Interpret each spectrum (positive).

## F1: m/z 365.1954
95.0856 44 C7H11+
126.0221 63
227.1432 52 C16H19O+
267.1741 86 C19H23O+
273.1844 87 C18H25O2+
285.1845 100 C19H25O2+
303.1945 59 C19H27O3+
319.1903 96 C19H27O4+
331.1902 48
365.1954 80 precursor
-> C20H29O6+; most likely C20H28O6 as [M+H]+. No structure assigned. (p = 0.76). tR 3.6 min.

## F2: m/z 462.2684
81.0700 20 C6H9+
126.0221 100 C2H8NO3S+
159.1169 30 C12H15+
199.1485 29 C15H19+
208.0639 20 C7H14NO4S+
209.1327 31 C16H17+
227.1432 31 C16H19O+
319.2418 30 C24H31+
337.2520 53 C24H33O+
462.2675 38 precursor
-> Ion formula probably C26H40NO4S+. (p = 0.64). tR 3.6 min.

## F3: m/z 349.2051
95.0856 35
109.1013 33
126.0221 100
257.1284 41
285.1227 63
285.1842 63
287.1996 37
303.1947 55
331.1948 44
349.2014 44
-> Mass differences fit H2O to 331.1948. Fragments with one fitting formula: 109.1013 C8H13+, 95.0856 C7H11+. tR 3.6 min.

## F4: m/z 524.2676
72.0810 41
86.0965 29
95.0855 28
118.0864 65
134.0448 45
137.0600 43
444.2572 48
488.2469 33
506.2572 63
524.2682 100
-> Mass differences fit H2O to 506.2572, 2 H2O to 488.2469. Formula candidates: C27H42NO7S+ (score 0.73, explains 83%). If right, neutral C27H41NO7S, [M+H]+. Assuming C27H42NO7S+: assigned ions: 506.2572 C27H40NO6S+, 488.2469 C27H38NO5S+, 444.2572 C26H38NO3S+, 137.0600 C8H9O2+, 134.0448 C4H8NO4+, 118.0864 C5H12NO2+, 95.0855 C7H11+, 86.0965 C5H12N+, 72.0810 C4H10N+. tR 3.6 min.

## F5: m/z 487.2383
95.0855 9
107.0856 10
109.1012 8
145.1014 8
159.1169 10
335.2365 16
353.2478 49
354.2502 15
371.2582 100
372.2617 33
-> C24H39O8S+; most likely C24H38O8S as [M+H]+. No structure assigned. tR 3.7 min.

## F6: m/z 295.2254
67.0546 73 C5H7+
71.0858 90 C5H11+
81.0700 82 C6H9+
83.0857 62 C6H11+
93.0699 68 C7H9+
97.1012 71 C7H13+
99.0805 88 C6H11O+
107.0857 79 C8H11+
151.1120 63 C10H15O+
277.2158 100 C18H29O2+
-> C18H31O3+; most likely C18H30O3 as [M+H]+. No structure assigned. Likely class: Fatty Acyls. (p = 0.95). tR 3.7 min.

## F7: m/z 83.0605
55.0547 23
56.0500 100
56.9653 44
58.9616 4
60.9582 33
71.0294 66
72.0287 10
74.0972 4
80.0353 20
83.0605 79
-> Ion formula C4H7N2+; adduct and structure open. This scan alone may not settle the call. tR 3.8 min.

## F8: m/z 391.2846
107.0856 19 C8H11+
135.1170 18 C10H15+
147.1170 22 C11H15+
149.0234 61 C8H5O3+
161.1325 17 C12H17+
309.2567 22 C23H33+
337.2521 29 C24H33O+
355.2631 100 C24H35O2+
356.2665 31
373.2734 25 C24H37O3+
-> [M+H]+ of C24H38O4; probably 12-Ketolithocholic acid, CC(CCC(=O)O)C1CCC2C3CCC4CC(O)CCC4(C)C3CC(=O)C12C or a near isomer. (p = 0.74). tR 3.8 min.
Possible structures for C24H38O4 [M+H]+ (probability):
- 12-Ketolithocholic acid, CC(CCC(=O)O)C1CCC2C3CCC4CC(O)CCC4(C)C3CC(=O)C12C, p=28%
- 3beta-Hydroxy-11-oxo-5beta-cholan-24-oic Acid, CC(CCC(=O)O)C1CCC2C3CCC4CC(O)CCC4(C)C3C(=O)CC12C, p=12%
- 3alpha,7beta-Dihydroxy-5beta-chol-22-en-24-oic Acid, CC(C=CC(=O)O)C1CCC2C3C(O)CC4CC(O)CCC4(C)C3CCC12C, p=6%
- 7beta-Hydroxy-12-oxo-5beta-cholan-24-oic Acid, CC(CCC(=O)O)C1CCC2C3C(O)CC4CCCCC4(C)C3CC(=O)C12C, p=5%
- other, p=49%

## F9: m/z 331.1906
228.0477 100
229.0508 18
251.1792 15 C19H23+
267.1739 17 C19H23O+
269.1895 34 C19H25O+
274.0526 22
285.1842 27 C19H25O2+
297.1841 17
315.1952 28
331.1899 19 precursor
-> Ion formula C20H27O4+; adduct and structure open. (p = 1.00). tR 3.8 min.

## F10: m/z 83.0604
55.0548 18
56.0500 100 C3H6N+
56.9654 15
60.9586 13
71.0293 25
72.0287 4
73.0658 2
74.0972 3
80.0353 10
83.0605 69 precursor
-> Tentatively Fomepizole, Cc1cn[nH]c1 (C4H6N2, [M+H]+). Likely class: Azoles. (p = 0.67). tR 3.9 min.
Possible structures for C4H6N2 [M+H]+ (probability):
- Fomepizole, Cc1cn[nH]c1, p=67%
- 4-methylimidazole, Cc1cnc[nH]1, p=7%
- other, p=26%

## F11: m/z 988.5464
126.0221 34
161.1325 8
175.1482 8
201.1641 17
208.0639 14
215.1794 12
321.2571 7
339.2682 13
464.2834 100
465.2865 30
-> Fragments with one fitting formula: 161.1325 C12H17+. tR 4.0 min.

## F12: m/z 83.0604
53.0030 2
55.0547 17
56.0500 100 C3H6N+
56.9654 18
60.9581 20
71.0294 28
72.0286 3
74.0971 3
80.0352 10
83.0605 89 precursor
-> Tentatively Fomepizole, Cc1cn[nH]c1 (C4H6N2, [M+H]+). Likely class: Azoles. (p = 0.67). tR 4.2 min.
Possible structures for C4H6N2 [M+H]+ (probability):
- Fomepizole, Cc1cn[nH]c1, p=67%
- 4-methylimidazole, Cc1cnc[nH]1, p=7%
- other, p=26%

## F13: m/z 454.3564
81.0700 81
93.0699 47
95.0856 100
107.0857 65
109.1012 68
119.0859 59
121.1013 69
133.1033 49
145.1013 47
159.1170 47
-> Fragments with one fitting formula: 159.1170 C12H15+, 145.1013 C11H13+, 121.1013 C9H13+, 119.0859 C9H11+, 109.1012 C8H13+, 107.0857 C8H11+, 95.0856 C7H11+, 93.0699 C7H9+, 81.0700 C6H9+. tR 4.2 min.

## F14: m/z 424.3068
159.1169 10 C12H15+
245.1534 9
335.2367 12 C24H31O+
353.2476 72 C24H33O2+
354.2509 23
355.2628 23
371.2582 100 C24H35O3+
372.2616 32
373.2723 13
389.2692 19 C24H37O4+
-> [M+NH4]+ of C24H38O5; probably 3-Dehydrocholic acid, CC(CCC(=O)O)C1CCC2C3C(O)CC4CC(=O)CCC4(C)C3CC(O)C12C or a near isomer. Likely class: Steroids and steroid derivatives. (p = 0.85). tR 4.2 min.
Possible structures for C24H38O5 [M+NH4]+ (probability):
- 3-Dehydrocholic acid, CC(CCC(=O)O)C1CCC2C3C(O)CC4CC(=O)CCC4(C)C3CC(O)C12C, p=38%
- other, p=62%

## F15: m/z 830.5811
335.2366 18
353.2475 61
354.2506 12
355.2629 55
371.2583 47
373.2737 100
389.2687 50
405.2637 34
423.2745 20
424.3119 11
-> No confident match or formula. tR 4.3 min.

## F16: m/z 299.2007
95.0855 29 C7H11+
109.1013 42 C8H13+
124.0759 25
133.1014 44 C10H13+
137.0600 28 C8H9O2+
145.1014 27 C11H13+
147.1170 34 C11H15+
173.1329 23 C13H17+
180.1020 100
255.2102 61 C19H27+
-> Ion formula C20H27O2+; adduct and structure open. (p = 0.99). tR 4.3 min.
Possible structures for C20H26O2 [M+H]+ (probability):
- CC(C=CC1=CCC2CC1C2(C)C)=CC=CC(C)=CC(=O)O, p=10%
- 3,4-didehydroretinoic acid, CC(C=CC1=C(C)C=CCC1(C)C)=CC=CC(C)=CC(=O)O, p=8%
- other, p=82%

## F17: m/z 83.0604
54.0467 2
55.0551 12
56.0500 100 C3H6N+
56.9652 30
60.9581 21
71.0294 30
72.0286 3
74.0971 5
80.0351 8
83.0605 88 precursor
-> Tentatively Fomepizole, Cc1cn[nH]c1 (C4H6N2, [M+H]+). Likely class: Azoles. (p = 0.67). tR 4.3 min.
Possible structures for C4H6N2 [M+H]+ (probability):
- Fomepizole, Cc1cn[nH]c1, p=67%
- 4-methylimidazole, Cc1cnc[nH]1, p=7%
- other, p=26%

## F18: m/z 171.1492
55.0551 8 C4H7+
69.0708 6 C5H9+
72.0447 61 C3H6NO+
83.0855 17 C6H11+
86.0964 7 C5H12N+
89.0710 82 C3H9N2O+
122.0195 6
148.9771 8
150.0143 14
171.1492 100 precursor
-> Tentatively 3-Cyclohexyl-1,1-dimethylurea, CN(C)C(=O)NC1CCCCC1 (C9H18N2O, [M+H]+). (p = 0.62). tR 4.4 min.
Possible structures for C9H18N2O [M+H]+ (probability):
- 3-Cyclohexyl-1,1-dimethylurea, CN(C)C(=O)NC1CCCCC1, p=62%
- other, p=38%

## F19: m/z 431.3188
81.0700 18 C6H9+
95.0855 22 C7H11+
107.0856 18 C8H11+
137.0461 22
145.1013 20 C11H13+
159.1168 21 C12H15+
395.2948 43 C27H39O2+
413.3052 100 C27H41O3+
414.3084 37
415.3202 21
-> [M+H-2H2O]+ of C27H46O6; probably CC(CCCC(CO)C(=O)O)C1CCC2C3C(O)CC4CC(O)CCC4(C)C3CC(O)C12C or a near isomer. Likely class: Steroids and steroid derivatives. (p = 0.88). tR 4.4 min.
Possible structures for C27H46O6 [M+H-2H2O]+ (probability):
- CC(CCCC(CO)C(=O)O)C1CCC2C3C(O)CC4CC(O)CCC4(C)C3CC(O)C12C, p=31%
- CC(CCC(O)C(C)C(=O)O)C1CCC2C3C(O)CC4CC(O)CCC4(C)C3CC(O)C12C, p=7%
- CC(CC(O)CC(C)C1CCC2C3C(O)CC4CC(O)CCC4(C)C3CC(O)C12C)C(=O)O, p=4%
- other, p=58%

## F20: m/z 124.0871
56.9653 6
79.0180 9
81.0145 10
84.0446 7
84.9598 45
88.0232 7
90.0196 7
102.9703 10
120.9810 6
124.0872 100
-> Ion formula probably C6H10N3+. tR 4.4 min.

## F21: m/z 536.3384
60.0812 4
86.0965 13 C5H12N+
104.1070 49 C5H14NO+
125.0000 4 C2H6O4P+
184.0512 3
184.0737 100 C5H15NO4P+
185.0773 3
518.3254 7 C26H49NO7P+
519.3307 3
520.3403 4
-> Tentatively the lipid LPC 18:2;O (C26H50NO8P, [M+H]+). (p = 0.93). tR 4.5 min.

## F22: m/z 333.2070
67.0546 56 C5H7+
81.0700 100 C6H9+
95.0855 96 C7H11+
107.0855 51 C8H11+
109.1025 76
121.1012 53 C9H13+
279.2315 94
287.1995 59 C19H27O2+
315.2005 66
333.2054 77 precursor
-> C20H29O4+; most likely C20H28O4 as [M+H]+. No structure assigned. (p = 0.86). tR 4.5 min.

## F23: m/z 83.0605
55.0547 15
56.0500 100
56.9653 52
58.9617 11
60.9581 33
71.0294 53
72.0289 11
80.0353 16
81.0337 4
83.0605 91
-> Ion formula C4H7N2+; adduct and structure open. This scan alone may not settle the call. tR 4.5 min.

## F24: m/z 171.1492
55.0547 10 C4H7+
69.0706 5 C5H9+
72.0447 63 C3H6NO+
83.0856 18 C6H11+
86.0973 5 C5H12N+
89.0710 91 C3H9N2O+
122.0196 8
148.9774 9
150.0144 13
171.1493 100 precursor
-> Tentatively 3-Cyclohexyl-1,1-dimethylurea, CN(C)C(=O)NC1CCCCC1 (C9H18N2O, [M+H]+). (p = 0.62). tR 4.6 min.
Possible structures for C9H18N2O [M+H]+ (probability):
- 3-Cyclohexyl-1,1-dimethylurea, CN(C)C(=O)NC1CCCCC1, p=62%
- other, p=38%

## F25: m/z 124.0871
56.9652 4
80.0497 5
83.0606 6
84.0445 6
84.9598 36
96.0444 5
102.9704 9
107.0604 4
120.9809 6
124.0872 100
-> Ion formula probably C6H10N3+. This ion alone may not settle the call. tR 4.6 min.

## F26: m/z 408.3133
161.1325 18 C12H17+
215.1796 21 C16H23+
309.2569 36 C23H33+
327.2679 54 C23H35O+
337.2521 31 C24H33O+
355.2632 91 C24H35O2+
356.2667 27
373.2739 100 C24H37O3+
374.2774 32
391.2845 31 C24H39O4+
-> Tentatively 12-Ketolithocholic acid, CC(CCC(=O)O)C1CCC2C3CCC4CC(O)CCC4(C)C3CC(=O)C12C (C24H38O4, [M+NH4]+). Likely class: Steroids and steroid derivatives. (p = 0.56). tR 4.6 min.
Possible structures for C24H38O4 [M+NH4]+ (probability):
- 12-Ketolithocholic acid, CC(CCC(=O)O)C1CCC2C3CCC4CC(O)CCC4(C)C3CC(=O)C12C, p=56%
- 7beta-Hydroxy-12-oxo-5beta-cholan-24-oic Acid, CC(CCC(=O)O)C1CCC2C3C(O)CC4CCCCC4(C)C3CC(=O)C12C, p=7%
- 3a,7k-chenodeoxy-cholic-acid, CC(CCC(=O)O)C1CCC2C3C(=O)CC4CC(O)CCC4(C)C3CCC12C, p=6%
- other, p=31%

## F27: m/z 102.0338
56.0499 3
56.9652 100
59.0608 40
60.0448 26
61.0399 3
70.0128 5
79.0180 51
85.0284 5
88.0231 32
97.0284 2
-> No confident match or formula. tR 4.8 min.

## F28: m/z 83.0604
55.0547 15
56.0499 100 C3H6N+
56.9652 22
57.0707 3
58.9616 4
60.9580 18
67.0549 2
71.0293 23
74.0970 4
83.0605 99 precursor
-> Tentatively Fomepizole, Cc1cn[nH]c1 (C4H6N2, [M+H]+). Likely class: Azoles. (p = 0.67). tR 4.9 min.
Possible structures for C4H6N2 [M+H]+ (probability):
- Fomepizole, Cc1cn[nH]c1, p=67%
- 4-methylimidazole, Cc1cnc[nH]1, p=7%
- other, p=26%

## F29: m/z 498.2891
81.0700 10 C6H9+
87.0441 17 C4H7O2+
95.0854 14 C7H11+
109.1013 9 C8H13+
126.0220 27 C2H8NO3S+
165.0911 100 C10H13O2+
166.0878 8
184.0736 10 C9H12O4+•
337.2531 10 C24H33O+
462.2665 10 C26H40NO4S+
-> C26H44NO6S+; most likely C26H43NO6S as [M+H]+. No structure assigned. Likely class: Prenol lipids. (p = 0.83). tR 4.9 min.
Possible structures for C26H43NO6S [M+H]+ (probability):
- Cc1c(C)c2c(c(C)c1O)CCC(C)(CCCC(C)CCCC(C)C(=O)NCCS(=O)(=O)O)O2 (in silico), p=15%
- other, p=85%

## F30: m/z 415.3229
81.0699 16 C6H9+
95.0855 19 C7H11+
109.1012 13 C8H13+
119.0856 100 C9H11+
121.1013 13 C9H13+
135.1170 14 C10H15+
147.1168 13 C11H15+
161.1324 14 C12H17+
357.2783 17 C24H37O2+
415.3292 24
-> Ion formula probably C27H43O3+. This scan alone may not settle the call. (p = 0.84). tR 5.0 min.

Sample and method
Organism or sample type: Mus musculus
Acquired on: Q-Exactive
Preparation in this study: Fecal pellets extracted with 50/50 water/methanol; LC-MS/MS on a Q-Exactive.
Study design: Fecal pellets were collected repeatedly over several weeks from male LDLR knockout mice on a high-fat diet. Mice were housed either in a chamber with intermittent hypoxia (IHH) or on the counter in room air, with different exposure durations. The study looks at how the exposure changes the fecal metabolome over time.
Extract: 50/50 water/methanol
Latitude and longitude as deposited: 32.84 N, 117.26 W
Time: collection 11
Cage: 4
Setting: On counter
Genotype: LDLR knockout
Dose: 8 weeks
Material: feces
Medium: high-fat diet
Treatment: room air control
Project: Mouse Fecal Metabolites
MassIVE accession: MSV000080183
